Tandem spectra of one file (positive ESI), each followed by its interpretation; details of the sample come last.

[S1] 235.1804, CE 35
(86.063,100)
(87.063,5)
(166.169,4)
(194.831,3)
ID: Best ion formula, uncertain: C14H23N2O+. Much of the strong signal is not assigned to this ion. Retention time: 4.2 min.

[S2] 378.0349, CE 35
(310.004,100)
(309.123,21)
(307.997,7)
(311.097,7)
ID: Reads as inorganic or metal-containing ion. This scan alone may not settle the call. Retention time: 4.2 min.

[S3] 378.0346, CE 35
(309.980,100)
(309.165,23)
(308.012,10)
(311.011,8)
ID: Reads as inorganic or metal-containing ion. This scan alone may not settle the call. Retention time: 4.2 min.

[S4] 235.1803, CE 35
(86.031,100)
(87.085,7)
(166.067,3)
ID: Best ion formula, uncertain: C14H23N2O+. Much of the strong signal is not assigned to this ion. Retention time: 4.2 min.

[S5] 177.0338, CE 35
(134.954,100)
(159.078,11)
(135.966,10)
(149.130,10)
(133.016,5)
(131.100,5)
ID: Reads as inorganic or metal-containing ion. This scan alone may not settle the call. Retention time: 4.2 min.

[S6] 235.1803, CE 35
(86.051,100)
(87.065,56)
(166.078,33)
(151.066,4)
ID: Best ion formula, uncertain: C14H23N2O+. Much of the strong signal is not assigned to this ion. Retention time: 4.2 min.

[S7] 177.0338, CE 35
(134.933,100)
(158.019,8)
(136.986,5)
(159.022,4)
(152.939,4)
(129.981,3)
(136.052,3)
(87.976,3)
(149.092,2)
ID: Reads as inorganic or metal-containing ion. This scan alone may not settle the call. Retention time: 4.2 min.

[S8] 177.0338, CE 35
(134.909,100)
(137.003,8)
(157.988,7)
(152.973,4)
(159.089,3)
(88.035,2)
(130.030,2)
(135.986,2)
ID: Reads as inorganic or metal-containing ion. This scan alone may not settle the call. Retention time: 4.1 min.

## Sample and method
Listed for the study as a whole: Jatropha curcas, blank sample
Acquired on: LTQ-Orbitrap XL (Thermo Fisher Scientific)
Run details: organism: Jatropha curcas; tissue: fruit; dev stage: stage 2; isolate: KDRI2022_SE15_JC0002
Study: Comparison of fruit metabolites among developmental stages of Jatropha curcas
